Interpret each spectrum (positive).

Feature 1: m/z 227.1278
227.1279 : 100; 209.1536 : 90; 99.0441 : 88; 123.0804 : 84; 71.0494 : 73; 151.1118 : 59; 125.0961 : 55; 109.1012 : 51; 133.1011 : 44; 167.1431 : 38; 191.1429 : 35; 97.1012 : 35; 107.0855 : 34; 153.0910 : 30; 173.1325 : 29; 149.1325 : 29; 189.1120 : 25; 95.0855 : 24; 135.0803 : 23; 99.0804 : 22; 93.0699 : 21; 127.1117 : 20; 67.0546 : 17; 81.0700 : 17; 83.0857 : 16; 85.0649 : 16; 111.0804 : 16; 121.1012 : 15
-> Ion formula C12H19O4+; adduct and structure open. May be an in-source fragment. Confidence 0.98. Retention time: 3.1 min.
Fragment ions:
67.0546 C5H7+
71.0494 C4H7O+
81.0700 C6H9+
83.0857 C6H11+
85.0649 C5H9O+
93.0699 C7H9+
95.0855 C7H11+
97.1012 C7H13+
99.0441 C5H7O2+
99.0804 C6H11O+
107.0855 C8H11+
109.1012 C8H13+
111.0804 C7H11O+
127.1117 C8H15O+
133.1011 C10H13+ (loss of C2H6O4)
135.0803 C9H11O+ (loss of C3H8O3)
149.1325 C11H17+ (loss of CH2O4)
151.1118 C10H15O+ (loss of C2H4O3)
153.0910 C9H13O2+ (loss of C3H6O2)
189.1120 C9H17O4+ (loss of C3H2)
227.1279 C12H19O4+ (precursor)

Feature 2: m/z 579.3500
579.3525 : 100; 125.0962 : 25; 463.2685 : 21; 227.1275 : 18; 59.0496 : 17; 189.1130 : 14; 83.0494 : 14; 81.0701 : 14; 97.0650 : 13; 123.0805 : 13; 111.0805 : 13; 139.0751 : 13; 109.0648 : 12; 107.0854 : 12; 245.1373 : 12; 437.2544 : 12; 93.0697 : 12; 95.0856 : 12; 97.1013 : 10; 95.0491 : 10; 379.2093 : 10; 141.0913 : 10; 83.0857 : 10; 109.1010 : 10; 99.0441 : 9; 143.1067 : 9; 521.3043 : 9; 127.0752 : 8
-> Small ions: 109.1010 C8H13+, 107.0854 C8H11+, 97.1013 C7H13+, 95.0856 C7H11+, 93.0697 C7H9+, 83.0857 C6H11+, 81.0701 C6H9+, 59.0496 C3H7O+. Tentative formulas, best first: C32H51O9+ (100% of fragment height). Retention time: 3.1 min.

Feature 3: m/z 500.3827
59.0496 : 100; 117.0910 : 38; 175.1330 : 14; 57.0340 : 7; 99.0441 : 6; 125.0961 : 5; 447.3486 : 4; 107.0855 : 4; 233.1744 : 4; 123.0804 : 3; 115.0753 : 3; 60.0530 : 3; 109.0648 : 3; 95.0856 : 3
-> [M+NH4]+ of C24H50O9; best candidate, uncertain: PPG (8), CC(O)COC(C)COC(C)COC(C)COC(C)COC(C)COC(C)COC(C)CO. Likely class: Organooxygen compounds. Confidence 0.69. Retention time: 3.1 min.
Fragment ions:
57.0340 C3H5O+
59.0496 C3H7O+
99.0441 C5H7O2+
117.0910 C6H13O2+
175.1330 C9H19O3+
Chance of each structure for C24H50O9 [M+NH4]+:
PPG (8), CC(O)COC(C)COC(C)COC(C)COC(C)COC(C)COC(C)COC(C)CO: 69%
CC(O)COC(C)COC(C)COC(C)COCC(C)OCC(C)OCC(C)OCC(C)O: 6%
none of these: 25%

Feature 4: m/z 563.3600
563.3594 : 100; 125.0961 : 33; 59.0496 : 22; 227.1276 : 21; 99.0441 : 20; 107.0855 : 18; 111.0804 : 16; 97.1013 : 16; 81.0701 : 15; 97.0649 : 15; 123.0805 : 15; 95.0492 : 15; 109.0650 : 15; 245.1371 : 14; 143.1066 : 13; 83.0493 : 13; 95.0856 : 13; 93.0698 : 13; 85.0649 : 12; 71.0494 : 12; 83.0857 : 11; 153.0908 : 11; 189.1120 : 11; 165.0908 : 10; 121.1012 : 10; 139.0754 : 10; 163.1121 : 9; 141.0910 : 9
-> Small ions: 107.0855 C8H11+, 97.1013 C7H13+, 95.0856 C7H11+, 93.0698 C7H9+, 83.0857 C6H11+, 81.0701 C6H9+, 59.0496 C3H7O+. Tentative formulas, best first: C32H51O8+ (100% of fragment height). Retention time: 3.1 min.

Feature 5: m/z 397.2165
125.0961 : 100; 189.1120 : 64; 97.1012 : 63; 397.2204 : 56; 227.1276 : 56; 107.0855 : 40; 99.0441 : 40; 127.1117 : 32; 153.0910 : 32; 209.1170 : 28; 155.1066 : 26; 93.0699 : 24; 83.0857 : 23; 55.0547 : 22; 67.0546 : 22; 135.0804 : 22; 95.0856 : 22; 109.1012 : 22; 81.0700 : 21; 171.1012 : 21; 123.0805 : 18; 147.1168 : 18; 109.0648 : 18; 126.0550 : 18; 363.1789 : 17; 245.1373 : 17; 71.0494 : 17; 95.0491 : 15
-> Small ions: 147.1168 C11H15+, 109.1012 C8H13+, 107.0855 C8H11+, 97.1012 C7H13+, 95.0856 C7H11+, 93.0699 C7H9+, 83.0857 C6H11+, 81.0700 C6H9+, 67.0546 C5H7+, 55.0547 C4H7+. Tentative formulas, best first: C20H33N2O4S+ (100% of fragment height). Retention time: 3.1 min.

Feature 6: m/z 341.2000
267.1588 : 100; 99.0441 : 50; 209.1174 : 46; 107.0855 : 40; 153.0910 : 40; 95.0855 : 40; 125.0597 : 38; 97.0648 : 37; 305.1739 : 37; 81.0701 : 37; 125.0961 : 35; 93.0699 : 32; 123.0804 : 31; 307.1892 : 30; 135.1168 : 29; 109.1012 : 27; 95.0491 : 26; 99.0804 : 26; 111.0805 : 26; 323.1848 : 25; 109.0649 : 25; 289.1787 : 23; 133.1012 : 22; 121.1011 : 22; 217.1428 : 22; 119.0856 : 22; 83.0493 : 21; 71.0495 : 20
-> Small ions: 135.1168 C10H15+, 133.1012 C10H13+, 119.0856 C9H11+, 109.1012 C8H13+, 107.0855 C8H11+, 95.0855 C7H11+, 93.0699 C7H9+, 81.0701 C6H9+. Retention time: 3.1 min.

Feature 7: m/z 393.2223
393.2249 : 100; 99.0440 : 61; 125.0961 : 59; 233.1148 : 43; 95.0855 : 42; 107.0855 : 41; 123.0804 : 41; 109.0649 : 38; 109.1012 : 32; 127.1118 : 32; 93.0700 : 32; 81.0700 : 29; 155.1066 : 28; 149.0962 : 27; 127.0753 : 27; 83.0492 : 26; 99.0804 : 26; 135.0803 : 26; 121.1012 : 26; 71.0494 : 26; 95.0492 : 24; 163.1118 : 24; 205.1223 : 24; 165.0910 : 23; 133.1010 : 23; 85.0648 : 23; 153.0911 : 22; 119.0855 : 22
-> C20H34NaO6+; most likely C20H34O6 as [M+Na]+. No structure assigned. This scan alone may not settle the call. Confidence 0.70. Retention time: 3.2 min.
Fragment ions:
71.0494 C4H7O+
81.0700 C6H9+
83.0492 C5H7O+
85.0648 C5H9O+
93.0700 C7H9+
95.0492 C6H7O+
95.0855 C7H11+
99.0440 C5H7O2+
99.0804 C6H11O+
107.0855 C8H11+
109.0649 C7H9O+
109.1012 C8H13+
119.0855 C9H11+
127.0753 C7H11O2+
127.1118 C8H15O+
133.1010 C10H13+
135.0803 C9H11O+
149.0962 C10H13O+
153.0911 C9H13O2+
155.1066 C9H15O2+
163.1118 C11H15O+
165.0910 C10H13O2+
205.1223 C13H17O2+
233.1148 C12H18NaO3+
393.2249 C20H34NaO6+ (precursor)

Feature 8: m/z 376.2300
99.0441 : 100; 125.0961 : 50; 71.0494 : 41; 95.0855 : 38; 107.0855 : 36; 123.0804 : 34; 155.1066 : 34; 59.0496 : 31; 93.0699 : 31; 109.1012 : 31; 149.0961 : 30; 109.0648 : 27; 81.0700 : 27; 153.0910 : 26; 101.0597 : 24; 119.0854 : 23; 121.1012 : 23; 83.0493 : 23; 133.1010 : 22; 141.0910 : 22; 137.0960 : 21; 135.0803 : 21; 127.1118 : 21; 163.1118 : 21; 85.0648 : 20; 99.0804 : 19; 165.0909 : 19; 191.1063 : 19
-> Tentative formulas, best first: C16H35NNaO7+ (100% of fragment height); C22H34NO2S+ (100% of fragment height). The first would be C16H35NO7 as [M+Na]+. Assuming C16H35NNaO7+: assigned ions: 191.1063 C12H15O2+, 165.0909 C10H13O2+, 163.1118 C11H15O+, 155.1066 C9H15O2+, 153.0910 C9H13O2+, 149.0961 C10H13O+, 141.0910 C8H13O2+, 137.0960 C9H13O+, 135.0803 C9H11O+, 133.1010 C10H13+, 127.1118 C8H15O+, 119.0854 C9H11+, 109.1012 C8H13+, 109.0648 C7H9O+, 107.0855 C8H11+, 101.0597 C5H9O2+, 99.0804 C6H11O+, 99.0441 C5H7O2+, 95.0855 C7H11+, 93.0699 C7H9+, 85.0648 C5H9O+, 83.0493 C5H7O+, 81.0700 C6H9+, 71.0494 C4H7O+, 59.0496 C3H7O+. Retention time: 3.1 min.

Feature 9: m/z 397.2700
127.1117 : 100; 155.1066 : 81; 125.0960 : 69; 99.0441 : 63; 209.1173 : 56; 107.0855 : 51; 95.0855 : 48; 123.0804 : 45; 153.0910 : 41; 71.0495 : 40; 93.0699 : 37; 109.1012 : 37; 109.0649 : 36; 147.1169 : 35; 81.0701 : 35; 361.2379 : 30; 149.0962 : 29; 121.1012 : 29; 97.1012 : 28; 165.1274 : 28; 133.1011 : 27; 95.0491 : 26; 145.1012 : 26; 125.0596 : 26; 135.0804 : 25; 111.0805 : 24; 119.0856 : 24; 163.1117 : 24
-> Small ions: 147.1169 C11H15+, 145.1012 C11H13+, 133.1011 C10H13+, 119.0856 C9H11+, 109.1012 C8H13+, 107.0855 C8H11+, 97.1012 C7H13+, 95.0855 C7H11+, 93.0699 C7H9+, 81.0701 C6H9+. Tentative formulas, best first: C21H37N2O5+ (96% of fragment height). Retention time: 3.1 min.

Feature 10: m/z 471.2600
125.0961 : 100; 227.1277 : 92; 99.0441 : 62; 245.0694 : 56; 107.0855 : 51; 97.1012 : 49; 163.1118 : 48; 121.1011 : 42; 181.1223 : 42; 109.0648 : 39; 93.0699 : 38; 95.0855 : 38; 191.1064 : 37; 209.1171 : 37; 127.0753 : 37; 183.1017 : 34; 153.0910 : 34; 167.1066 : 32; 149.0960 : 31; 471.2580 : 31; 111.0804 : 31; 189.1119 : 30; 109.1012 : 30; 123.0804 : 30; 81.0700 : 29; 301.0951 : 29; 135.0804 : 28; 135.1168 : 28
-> Tentative composition C24H39O9+. Confidence 0.88. Retention time: 3.1 min.
Fragment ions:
81.0700 C6H9+
93.0699 C7H9+
95.0855 C7H11+
97.1012 C7H13+
99.0441 C5H7O2+
107.0855 C8H11+
109.0648 C7H9O+
109.1012 C8H13+
111.0804 C7H11O+
127.0753 C7H11O2+
135.0804 C9H11O+
135.1168 C10H15+
149.0960 C10H13O+
153.0910 C9H13O2+
163.1118 C11H15O+
167.1066 C10H15O2+
181.1223 C11H17O2+
183.1017 C10H15O3+
189.1119 C9H17O4+
191.1064 C12H15O2+
209.1171 C12H17O3+
227.1277 C12H19O4+
471.2580 C24H39O9+ (precursor)

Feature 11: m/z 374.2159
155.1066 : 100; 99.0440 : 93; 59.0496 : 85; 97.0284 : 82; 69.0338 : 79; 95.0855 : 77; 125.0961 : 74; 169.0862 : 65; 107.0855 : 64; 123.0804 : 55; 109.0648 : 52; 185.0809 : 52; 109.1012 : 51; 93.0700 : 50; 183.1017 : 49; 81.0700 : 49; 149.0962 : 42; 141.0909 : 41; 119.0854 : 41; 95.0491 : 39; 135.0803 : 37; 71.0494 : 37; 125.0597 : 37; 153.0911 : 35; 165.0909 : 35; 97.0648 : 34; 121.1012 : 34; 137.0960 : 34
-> Tentative composition C18H32NO7+. This scan alone may not settle the call. Confidence 0.72. Retention time: 3.2 min.
Fragment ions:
59.0496 C3H7O+
69.0338 C4H5O+
71.0494 C4H7O+
81.0700 C6H9+
93.0700 C7H9+
95.0491 C6H7O+
95.0855 C7H11+
97.0284 C5H5O2+
97.0648 C6H9O+
99.0440 C5H7O2+
107.0855 C8H11+
109.0648 C7H9O+
109.1012 C8H13+
119.0854 C9H11+
125.0597 C7H9O2+
135.0803 C9H11O+
137.0960 C9H13O+
141.0909 C8H13O2+
149.0962 C10H13O+
153.0911 C9H13O2+
155.1066 C9H15O2+
165.0909 C10H13O2+
169.0862 C9H13O3+
183.1017 C10H15O3+
185.0809 C9H13O4+

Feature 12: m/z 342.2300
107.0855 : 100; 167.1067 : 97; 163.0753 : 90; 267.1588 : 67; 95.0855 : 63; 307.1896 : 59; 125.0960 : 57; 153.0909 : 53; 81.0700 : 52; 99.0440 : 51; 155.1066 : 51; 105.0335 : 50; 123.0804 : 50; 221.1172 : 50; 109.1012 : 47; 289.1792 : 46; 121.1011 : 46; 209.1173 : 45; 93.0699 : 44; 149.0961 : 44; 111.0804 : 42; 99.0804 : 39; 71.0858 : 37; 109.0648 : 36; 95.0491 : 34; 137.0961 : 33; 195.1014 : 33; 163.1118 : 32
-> C18H32NO5+; most likely C18H28O5 as [M+NH4]+. No structure assigned. This scan alone may not settle the call. Confidence 0.79. Retention time: 3.1 min.
Fragment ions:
71.0858 C5H11+
81.0700 C6H9+
93.0699 C7H9+
95.0491 C6H7O+
95.0855 C7H11+
99.0440 C5H7O2+
99.0804 C6H11O+
105.0335 C7H5O+
107.0855 C8H11+
109.0648 C7H9O+
109.1012 C8H13+
111.0804 C7H11O+
137.0961 C9H13O+
149.0961 C10H13O+
153.0909 C9H13O2+
155.1066 C9H15O2+
163.0753 C10H11O2+
163.1118 C11H15O+
167.1067 C10H15O2+
195.1014 C11H15O3+
209.1173 C12H17O3+
267.1588 C15H23O4+ (loss of C3H9NO)
289.1792 C18H25O3+ (loss of 2 H2O + NH3)
307.1896 C18H27O4+ (loss of H2O + NH3)

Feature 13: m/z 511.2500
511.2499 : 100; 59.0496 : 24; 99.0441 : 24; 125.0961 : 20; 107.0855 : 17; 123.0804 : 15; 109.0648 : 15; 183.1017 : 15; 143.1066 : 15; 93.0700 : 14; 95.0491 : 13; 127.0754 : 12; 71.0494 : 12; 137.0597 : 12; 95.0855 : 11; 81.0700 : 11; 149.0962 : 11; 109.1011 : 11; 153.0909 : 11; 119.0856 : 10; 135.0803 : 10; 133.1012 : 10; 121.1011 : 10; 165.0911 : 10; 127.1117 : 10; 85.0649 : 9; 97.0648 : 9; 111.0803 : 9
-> C24H40NaO10+; most likely C24H40O10 as [M+Na]+. No structure assigned. Confidence 0.76. Retention time: 3.1 min.
Fragment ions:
59.0496 C3H7O+
71.0494 C4H7O+
81.0700 C6H9+
85.0649 C5H9O+
93.0700 C7H9+
95.0491 C6H7O+
95.0855 C7H11+
97.0648 C6H9O+
99.0441 C5H7O2+
107.0855 C8H11+
109.0648 C7H9O+
109.1011 C8H13+
111.0803 C7H11O+
119.0856 C9H11+
127.0754 C7H11O2+
127.1117 C8H15O+
133.1012 C10H13+
135.0803 C9H11O+
137.0597 C8H9O2+
143.1066 C8H15O2+
149.0962 C10H13O+
153.0909 C9H13O2+
165.0911 C10H13O2+
183.1017 C10H15O3+
511.2499 C24H40NaO10+ (precursor)

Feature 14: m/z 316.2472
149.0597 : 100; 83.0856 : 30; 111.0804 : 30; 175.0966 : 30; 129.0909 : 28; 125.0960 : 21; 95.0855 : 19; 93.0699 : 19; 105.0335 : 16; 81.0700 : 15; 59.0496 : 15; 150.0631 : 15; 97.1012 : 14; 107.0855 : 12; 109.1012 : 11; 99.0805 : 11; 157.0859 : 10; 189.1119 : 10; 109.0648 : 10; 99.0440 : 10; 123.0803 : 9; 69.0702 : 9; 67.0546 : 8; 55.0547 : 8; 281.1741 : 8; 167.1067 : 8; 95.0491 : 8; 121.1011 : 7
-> Ion formula C17H34NO4+; adduct and structure open. This scan alone may not settle the call. Confidence 0.95. Retention time: 3.2 min.
Fragment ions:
55.0547 C4H7+
59.0496 C3H7O+
67.0546 C5H7+
69.0702 C5H9+
81.0700 C6H9+
83.0856 C6H11+
93.0699 C7H9+
95.0491 C6H7O+
95.0855 C7H11+
97.1012 C7H13+
99.0440 C5H7O2+
99.0805 C6H11O+
105.0335 C7H5O+
107.0855 C8H11+
109.0648 C7H9O+
109.1012 C8H13+
111.0804 C7H11O+
129.0909 C7H13O2+
149.0597 C9H9O2+
157.0859 C8H13O3+
167.1067 C10H15O2+
175.0966 C8H15O4+
189.1119 C9H17O4+

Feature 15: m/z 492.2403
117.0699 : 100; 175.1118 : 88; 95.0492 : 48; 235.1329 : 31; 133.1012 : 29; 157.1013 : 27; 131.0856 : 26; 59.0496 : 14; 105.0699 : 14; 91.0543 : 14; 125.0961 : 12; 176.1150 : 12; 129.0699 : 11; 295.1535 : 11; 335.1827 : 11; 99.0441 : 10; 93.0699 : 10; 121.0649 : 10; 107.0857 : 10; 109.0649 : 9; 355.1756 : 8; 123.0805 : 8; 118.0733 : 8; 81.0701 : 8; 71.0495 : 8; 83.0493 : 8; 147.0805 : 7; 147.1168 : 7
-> Tentative composition C22H38NO11+. This scan alone may not settle the call. Confidence 0.74. Retention time: 3.1 min.
Fragment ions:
59.0496 C3H7O+
71.0495 C4H7O+
81.0701 C6H9+
83.0493 C5H7O+
91.0543 C7H7+
93.0699 C7H9+
95.0492 C6H7O+
99.0441 C5H7O2+
105.0699 C8H9+
107.0857 C8H11+
109.0649 C7H9O+
117.0699 C9H9+
121.0649 C8H9O+
129.0699 C10H9+
131.0856 C10H11+
133.1012 C10H13+
147.0805 C10H11O+
147.1168 C11H15+
157.1013 C12H13+
175.1118 C12H15O+
235.1329 C14H19O3+
295.1535 C16H23O5+
355.1756 C18H27O7+

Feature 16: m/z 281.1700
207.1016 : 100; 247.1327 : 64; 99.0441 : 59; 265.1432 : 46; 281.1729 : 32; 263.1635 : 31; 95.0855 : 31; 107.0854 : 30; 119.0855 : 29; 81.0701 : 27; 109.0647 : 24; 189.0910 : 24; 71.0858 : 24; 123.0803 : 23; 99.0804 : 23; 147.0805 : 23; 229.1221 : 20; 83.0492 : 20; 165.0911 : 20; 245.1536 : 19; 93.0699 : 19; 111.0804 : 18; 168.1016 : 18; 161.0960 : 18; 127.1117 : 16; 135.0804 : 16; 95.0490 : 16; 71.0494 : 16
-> Tentative composition C14H26NaO4+. This scan alone may not settle the call. Confidence 0.70. Retention time: 3.1 min.
Fragment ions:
71.0494 C4H7O+
71.0858 C5H11+
81.0701 C6H9+
83.0492 C5H7O+
93.0699 C7H9+
95.0490 C6H7O+
95.0855 C7H11+
99.0441 C5H7O2+
99.0804 C6H11O+
107.0854 C8H11+
109.0647 C7H9O+
111.0804 C7H11O+
119.0855 C9H11+
127.1117 C8H15O+
135.0804 C9H11O+
147.0805 C10H11O+
161.0960 C11H13O+
263.1635 C14H24NaO3+ (loss of H2O)
281.1729 C14H26NaO4+ (precursor)
Chance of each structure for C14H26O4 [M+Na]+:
Tetradecanedioic acid, O=C(O)CCCCCCCCCCCCC(=O)O: 11%
none of these: 89%

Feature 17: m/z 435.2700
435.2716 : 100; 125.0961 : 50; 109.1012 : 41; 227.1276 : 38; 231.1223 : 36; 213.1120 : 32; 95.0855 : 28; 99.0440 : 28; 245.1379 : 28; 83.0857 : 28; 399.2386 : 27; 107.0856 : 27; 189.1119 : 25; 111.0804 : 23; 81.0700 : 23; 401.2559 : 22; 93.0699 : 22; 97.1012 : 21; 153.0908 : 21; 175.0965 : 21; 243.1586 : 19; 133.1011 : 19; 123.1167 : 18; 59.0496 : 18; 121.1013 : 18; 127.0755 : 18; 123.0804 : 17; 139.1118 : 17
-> Tentative composition C23H40NaO6+. This ion alone may not settle the call. Confidence 0.62. Retention time: 3.2 min.
Fragment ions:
59.0496 C3H7O+
81.0700 C6H9+
83.0857 C6H11+
93.0699 C7H9+
95.0855 C7H11+
97.1012 C7H13+
99.0440 C5H7O2+
107.0856 C8H11+
109.1012 C8H13+
111.0804 C7H11O+
123.1167 C9H15+
127.0755 C7H11O2+
133.1011 C10H13+
139.1118 C9H15O+
153.0908 C9H13O2+
175.0965 C8H15O4+
189.1119 C9H17O4+
213.1120 C11H17O4+
227.1276 C12H19O4+
231.1223 C11H19O5+
243.1586 C13H23O4+
245.1379 C12H21O5+
435.2716 C23H40NaO6+ (precursor)

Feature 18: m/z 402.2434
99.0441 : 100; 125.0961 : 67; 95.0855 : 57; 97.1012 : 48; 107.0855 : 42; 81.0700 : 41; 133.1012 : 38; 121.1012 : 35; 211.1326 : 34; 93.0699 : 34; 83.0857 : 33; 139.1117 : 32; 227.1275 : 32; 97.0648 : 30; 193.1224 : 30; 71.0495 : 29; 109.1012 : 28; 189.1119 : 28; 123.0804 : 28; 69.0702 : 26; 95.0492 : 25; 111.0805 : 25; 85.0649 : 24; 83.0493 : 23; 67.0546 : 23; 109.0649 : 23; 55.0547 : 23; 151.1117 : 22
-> Small ions: 133.1012 C10H13+, 109.1012 C8H13+, 107.0855 C8H11+, 97.1012 C7H13+, 95.0855 C7H11+, 93.0699 C7H9+, 83.0857 C6H11+, 81.0700 C6H9+, 69.0702 C5H9+, 67.0546 C5H7+, 55.0547 C4H7+. Retention time: 3.1 min.

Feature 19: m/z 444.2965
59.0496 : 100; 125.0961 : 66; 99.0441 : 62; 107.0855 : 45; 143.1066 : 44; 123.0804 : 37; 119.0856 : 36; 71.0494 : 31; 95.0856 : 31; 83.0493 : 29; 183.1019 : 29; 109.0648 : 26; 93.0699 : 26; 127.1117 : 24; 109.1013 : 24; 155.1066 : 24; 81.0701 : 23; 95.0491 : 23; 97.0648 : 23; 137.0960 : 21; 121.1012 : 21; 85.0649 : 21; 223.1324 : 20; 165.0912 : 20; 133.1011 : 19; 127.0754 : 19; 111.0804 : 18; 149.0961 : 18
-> C23H42NO7+; most likely C23H38O7 as [M+NH4]+. No structure assigned. This scan alone may not settle the call. Confidence 0.85. Retention time: 3.1 min.
Fragment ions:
59.0496 C3H7O+
71.0494 C4H7O+
81.0701 C6H9+
83.0493 C5H7O+
85.0649 C5H9O+
93.0699 C7H9+
95.0491 C6H7O+
95.0856 C7H11+
97.0648 C6H9O+
99.0441 C5H7O2+
107.0855 C8H11+
109.0648 C7H9O+
109.1013 C8H13+
111.0804 C7H11O+
119.0856 C9H11+
127.0754 C7H11O2+
127.1117 C8H15O+
133.1011 C10H13+
137.0960 C9H13O+
143.1066 C8H15O2+
149.0961 C10H13O+
155.1066 C9H15O2+
165.0912 C10H13O2+
183.1019 C10H15O3+
223.1324 C13H19O3+

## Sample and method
Sample origin: Homo sapiens
Mass spectrometer: Q Exactive
Run details: extract: ethanol-water (9:1); time: day 0; method: C18 reverse phase, positive ESI, Q Exactive; material: arm skin swab
